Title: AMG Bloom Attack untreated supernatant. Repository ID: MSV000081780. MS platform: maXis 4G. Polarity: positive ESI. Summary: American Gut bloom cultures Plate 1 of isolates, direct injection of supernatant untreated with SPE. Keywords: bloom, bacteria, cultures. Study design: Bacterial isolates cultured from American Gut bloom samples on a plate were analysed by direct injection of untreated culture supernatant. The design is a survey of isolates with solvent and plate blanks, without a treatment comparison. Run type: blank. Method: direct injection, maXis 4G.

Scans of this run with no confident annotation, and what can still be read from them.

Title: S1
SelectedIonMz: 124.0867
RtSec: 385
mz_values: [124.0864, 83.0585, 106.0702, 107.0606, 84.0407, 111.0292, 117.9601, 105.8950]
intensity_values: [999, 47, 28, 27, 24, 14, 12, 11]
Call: Composition C6H10N3+; not identified further. This scan alone may not settle the call.

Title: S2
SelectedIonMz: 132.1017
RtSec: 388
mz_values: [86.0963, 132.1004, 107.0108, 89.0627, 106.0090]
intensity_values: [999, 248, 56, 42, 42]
assignment: ["C5H12N+ (CH2O2 lost)", "C6H14NO2+ precursor", null, null, null]
Call: Likely formula C6H13NO2 ([M+H]+, ion C6H14NO2+). Class: Carboxylic acids and derivatives. This scan alone may not settle the call. Confidence 0.92.
Ranked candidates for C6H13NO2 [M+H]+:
- Leucine, CC(C)CC(N)C(=O)O: 41%
- Isoleucine, CCC(C)C(N)C(=O)O: 9%
- other: 50%

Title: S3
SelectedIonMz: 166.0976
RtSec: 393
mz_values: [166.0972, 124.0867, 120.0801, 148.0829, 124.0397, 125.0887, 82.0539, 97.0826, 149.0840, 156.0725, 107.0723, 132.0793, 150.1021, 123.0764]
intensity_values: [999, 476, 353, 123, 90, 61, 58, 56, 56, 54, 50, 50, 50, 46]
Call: Composition C8H12N3O+; not identified further. This scan alone may not settle the call.

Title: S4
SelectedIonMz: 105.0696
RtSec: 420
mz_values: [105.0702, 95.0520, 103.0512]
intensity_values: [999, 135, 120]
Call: Composition C8H9+; not identified further. This scan alone may not settle the call.

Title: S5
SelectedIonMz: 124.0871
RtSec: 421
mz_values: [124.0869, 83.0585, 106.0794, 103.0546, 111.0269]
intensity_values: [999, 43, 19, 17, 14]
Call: Ion formula probably C6H10N3+.

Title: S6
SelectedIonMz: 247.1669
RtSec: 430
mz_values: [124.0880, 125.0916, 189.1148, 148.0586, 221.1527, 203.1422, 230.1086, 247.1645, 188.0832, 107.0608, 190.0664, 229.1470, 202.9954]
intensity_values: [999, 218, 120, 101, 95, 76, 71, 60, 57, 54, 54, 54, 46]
assignment: [null, null, null, null, null, null, null, "C11H23N2O4+ precursor", null, "C6H7N2+ (C5H16O4 lost)", null, null, null]
Call: Ion formula probably C11H23N2O4+. Confidence 0.63.

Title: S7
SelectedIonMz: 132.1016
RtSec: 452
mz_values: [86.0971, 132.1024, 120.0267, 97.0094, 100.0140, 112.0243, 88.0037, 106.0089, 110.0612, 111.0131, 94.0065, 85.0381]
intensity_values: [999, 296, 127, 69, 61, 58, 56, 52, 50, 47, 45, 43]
assignment: ["C5H12N+ (CH2O2 lost)", "C6H14NO2+ precursor", null, null, null, null, null, null, null, null, null, null]
Call: Likely formula C6H13NO2 ([M+H]+, ion C6H14NO2+). Class: Carboxylic acids and derivatives. This scan alone may not settle the call. Confidence 0.89.
Ranked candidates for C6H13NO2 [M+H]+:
- Leucine, CC(C)CC(N)C(=O)O: 33%
- other: 67%

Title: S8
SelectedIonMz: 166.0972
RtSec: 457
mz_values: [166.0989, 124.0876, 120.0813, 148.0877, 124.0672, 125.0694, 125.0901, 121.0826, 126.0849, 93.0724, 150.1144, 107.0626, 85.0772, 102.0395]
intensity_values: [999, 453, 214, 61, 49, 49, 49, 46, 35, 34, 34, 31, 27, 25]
assignment: ["C8H12N3O+ precursor", "C6H10N3+ (C2H2O lost)", null, "C8H10N3+ (H2O lost)", null, null, null, null, null, null, null, null, null, null]
Call: Likely formula C8H11N3O ([M+H]+, ion C8H12N3O+). This scan alone may not settle the call. Confidence 0.80.

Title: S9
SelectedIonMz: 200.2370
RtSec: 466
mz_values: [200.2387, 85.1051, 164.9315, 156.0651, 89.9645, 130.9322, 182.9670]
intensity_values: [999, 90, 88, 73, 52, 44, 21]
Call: Ion formula probably C13H30N+. This scan alone may not settle the call.

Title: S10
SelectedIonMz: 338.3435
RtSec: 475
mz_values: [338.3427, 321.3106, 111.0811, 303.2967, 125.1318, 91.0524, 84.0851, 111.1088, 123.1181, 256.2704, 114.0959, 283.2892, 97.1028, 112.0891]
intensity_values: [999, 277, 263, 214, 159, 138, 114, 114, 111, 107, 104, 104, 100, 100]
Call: Composition C22H44NO+; not identified further. This scan alone may not settle the call.

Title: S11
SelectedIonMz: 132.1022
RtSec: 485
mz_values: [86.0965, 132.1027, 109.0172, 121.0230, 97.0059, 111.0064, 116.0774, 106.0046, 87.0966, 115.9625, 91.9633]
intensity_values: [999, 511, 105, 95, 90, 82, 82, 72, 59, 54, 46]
assignment: ["C5H12N+ (CH2O2 lost)", "C6H14NO2+ precursor", null, null, null, null, null, null, null, null, null]
Call: Likely formula C6H13NO2 ([M+H]+, ion C6H14NO2+). Class: Carboxylic acids and derivatives. This scan alone may not settle the call. Confidence 0.93.
Ranked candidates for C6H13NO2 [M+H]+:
- Leucine, CC(C)CC(N)C(=O)O: 47%
- Isoleucine, CCC(C)C(N)C(=O)O: 6%
- other: 47%

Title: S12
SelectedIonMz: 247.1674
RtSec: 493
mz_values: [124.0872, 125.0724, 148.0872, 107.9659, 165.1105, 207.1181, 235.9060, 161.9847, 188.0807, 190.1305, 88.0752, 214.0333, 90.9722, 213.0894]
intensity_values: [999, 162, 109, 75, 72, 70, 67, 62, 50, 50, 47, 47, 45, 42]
assignment: ["C6H10N3+ (C6H9N3 lost)", null, "C8H10N3+ (C4H9N3 lost)", null, null, null, null, null, null, null, null, null, null, null]
Call: Ion formula probably C12H19N6+. This scan alone may not settle the call. Confidence 0.90.

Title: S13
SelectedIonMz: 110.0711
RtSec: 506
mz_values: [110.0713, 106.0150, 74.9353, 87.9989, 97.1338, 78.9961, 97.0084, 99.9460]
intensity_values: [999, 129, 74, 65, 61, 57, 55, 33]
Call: Composition C5H8N3+; not identified further. This scan alone may not settle the call.

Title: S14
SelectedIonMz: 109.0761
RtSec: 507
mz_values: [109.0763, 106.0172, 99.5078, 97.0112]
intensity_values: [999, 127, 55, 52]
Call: Ion formula probably C6H9N2+. This scan alone may not settle the call.

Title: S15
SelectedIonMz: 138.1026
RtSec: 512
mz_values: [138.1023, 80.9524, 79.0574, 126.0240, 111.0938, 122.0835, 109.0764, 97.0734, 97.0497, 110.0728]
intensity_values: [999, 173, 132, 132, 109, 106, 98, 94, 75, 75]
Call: Ion formula probably C7H12N3+.

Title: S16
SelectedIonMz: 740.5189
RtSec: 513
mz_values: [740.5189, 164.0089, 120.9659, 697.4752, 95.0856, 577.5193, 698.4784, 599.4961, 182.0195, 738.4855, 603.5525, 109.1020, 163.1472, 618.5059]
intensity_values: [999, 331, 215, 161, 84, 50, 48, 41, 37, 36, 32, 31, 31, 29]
assignment: ["C39H76NNaO8P+ precursor", "C2H8NNaO4P+", null, "C37H71NaO8P+ (C2H5N lost)", "C7H11+", null, null, null, "C2H10NNaO5P+", null, null, "C8H13+", "C12H19+", null]
Call: Probably PE 34:1, C39H76NO8P, as [M+Na]+. Confidence 0.75.

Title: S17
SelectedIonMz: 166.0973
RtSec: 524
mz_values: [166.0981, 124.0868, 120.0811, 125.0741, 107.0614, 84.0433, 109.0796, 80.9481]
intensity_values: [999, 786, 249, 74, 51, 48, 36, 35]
assignment: ["C8H12N3O+ precursor", "C6H10N3+ (C2H2O lost)", null, null, "C6H7N2+ (C2H5NO lost)", null, null, null]
Call: Likely formula C8H11N3O ([M+H]+, ion C8H12N3O+). This scan alone may not settle the call. Confidence 0.90.
Ranked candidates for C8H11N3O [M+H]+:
- N-(2,5-dimethylpyrimidin-4-yl)acetamide, CC(=O)Nc1nc(C)ncc1C (in silico): 7%
- N-(4,6-dimethylpyrimidin-2-yl)acetamide, CC(=O)Nc1nc(C)cc(C)n1: 3%
- other: 90%

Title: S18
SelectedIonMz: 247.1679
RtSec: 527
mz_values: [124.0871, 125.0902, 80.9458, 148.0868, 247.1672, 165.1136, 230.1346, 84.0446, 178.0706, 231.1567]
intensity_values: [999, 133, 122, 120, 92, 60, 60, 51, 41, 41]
assignment: ["C6H10N3+ (C6H9N3 lost)", null, null, "C8H10N3+ (C4H9N3 lost)", "C12H19N6+ precursor", "C8H13N4+ (C4H6N2 lost)", null, null, null, null]
Call: Ion formula probably C12H19N6+. This scan alone may not settle the call. Confidence 0.88.

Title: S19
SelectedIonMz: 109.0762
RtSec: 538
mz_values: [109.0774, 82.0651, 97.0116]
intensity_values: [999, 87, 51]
assignment: ["C6H9N2+ precursor", "C5H8N+ (HCN lost)", null]
Call: Likely formula C6H8N2 ([M+H]+, ion C6H9N2+). This scan alone may not settle the call. Confidence 0.90.
Ranked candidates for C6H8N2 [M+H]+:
- 2,5-dimethylpyrazine, Cc1cnc(C)cn1: 8%
- 2,3-diisocyanobutane, [C-]#[N+]C(C)C(C)[N+]#[C-]: 3%
- other: 89%

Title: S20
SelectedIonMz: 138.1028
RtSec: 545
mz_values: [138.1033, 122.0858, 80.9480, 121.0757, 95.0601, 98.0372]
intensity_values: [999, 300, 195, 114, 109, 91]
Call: Likely formula C7H11N3 ([M+H]+, ion C7H12N3+).

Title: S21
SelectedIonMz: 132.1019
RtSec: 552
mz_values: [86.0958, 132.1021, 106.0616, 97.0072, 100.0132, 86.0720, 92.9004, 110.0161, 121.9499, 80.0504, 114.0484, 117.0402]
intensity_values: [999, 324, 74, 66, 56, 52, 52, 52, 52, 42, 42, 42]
assignment: ["C5H12N+ (CH2O2 lost)", "C6H14NO2+ precursor", null, null, null, null, null, null, null, "C5H6N+ (CH8O2 lost)", null, null]
Call: Likely formula C6H13NO2 ([M+H]+, ion C6H14NO2+). Class: Carboxylic acids and derivatives. This scan alone may not settle the call. Confidence 0.91.
Ranked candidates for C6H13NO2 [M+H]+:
- Isoleucine, CCC(C)C(N)C(=O)O: 16%
- Leucine, CC(C)CC(N)C(=O)O: 4%
- other: 80%

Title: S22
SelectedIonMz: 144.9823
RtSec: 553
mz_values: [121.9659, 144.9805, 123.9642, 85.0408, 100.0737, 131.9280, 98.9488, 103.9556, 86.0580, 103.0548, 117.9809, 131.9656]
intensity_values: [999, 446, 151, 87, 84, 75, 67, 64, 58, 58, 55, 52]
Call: Reads as inorganic or metal-containing ion. Confidence 0.80.

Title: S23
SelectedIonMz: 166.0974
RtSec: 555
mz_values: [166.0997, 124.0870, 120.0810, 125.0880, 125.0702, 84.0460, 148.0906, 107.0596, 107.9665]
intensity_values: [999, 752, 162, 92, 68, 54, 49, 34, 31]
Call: Losses from the precursor: C2H2O to 124.0870. Ranked ion formulas (unconfirmed): C8H12N3O+ (53% of fragment height). Top candidate: [M+H]+ of C8H11N3O. Under C8H12N3O+: fragments: 125.0702 C6H9N2O+, 124.0870 C6H10N3+, 107.0596 C6H7N2+.

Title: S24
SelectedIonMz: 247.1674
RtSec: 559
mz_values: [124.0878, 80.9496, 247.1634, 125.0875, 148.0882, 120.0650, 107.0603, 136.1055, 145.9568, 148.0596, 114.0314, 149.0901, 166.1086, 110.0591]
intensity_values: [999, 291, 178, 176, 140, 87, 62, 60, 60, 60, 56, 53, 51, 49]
assignment: ["C6H10N3+ (C6H9N3 lost)", null, null, null, null, null, "C6H7N2+ (C6H12N4 lost)", null, null, null, null, null, "C7H12N5+ (C5H7N lost)", null]
Call: Composition C12H19N6+; not identified further. This scan alone may not settle the call. Confidence 0.92.

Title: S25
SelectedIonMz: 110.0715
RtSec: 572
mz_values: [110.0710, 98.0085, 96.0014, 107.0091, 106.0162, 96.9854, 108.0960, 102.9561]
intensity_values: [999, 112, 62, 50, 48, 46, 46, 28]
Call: Likely formula C5H7N3 ([M+H]+, ion C5H8N3+).

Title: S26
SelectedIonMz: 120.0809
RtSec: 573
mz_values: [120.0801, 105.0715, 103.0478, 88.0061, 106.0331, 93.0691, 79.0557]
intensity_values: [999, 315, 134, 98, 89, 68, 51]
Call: Composition C8H10N+; not identified further. This scan alone may not settle the call.

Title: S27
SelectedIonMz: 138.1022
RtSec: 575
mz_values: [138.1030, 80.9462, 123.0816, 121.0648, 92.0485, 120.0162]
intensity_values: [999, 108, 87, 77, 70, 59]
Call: Ion formula probably C7H12N3+. This scan alone may not settle the call.

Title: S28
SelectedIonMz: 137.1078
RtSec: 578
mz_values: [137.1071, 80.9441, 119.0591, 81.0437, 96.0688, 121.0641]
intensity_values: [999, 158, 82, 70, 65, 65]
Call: Likely formula C8H12N2 ([M+H]+, ion C8H13N2+).

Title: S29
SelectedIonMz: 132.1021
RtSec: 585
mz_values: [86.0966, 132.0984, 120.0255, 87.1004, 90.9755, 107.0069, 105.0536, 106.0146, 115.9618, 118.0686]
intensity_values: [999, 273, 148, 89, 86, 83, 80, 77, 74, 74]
assignment: ["C5H12N+ (CH2O2 lost)", null, null, null, null, null, null, null, null, null]
Call: Likely formula C6H13NO2 ([M+H]+, ion C6H14NO2+). Class: Carboxylic acids and derivatives. This scan alone may not settle the call. Confidence 0.93.
Ranked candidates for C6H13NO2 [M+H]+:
- Leucine, CC(C)CC(N)C(=O)O: 47%
- Isoleucine, CCC(C)C(N)C(=O)O: 6%
- other: 47%
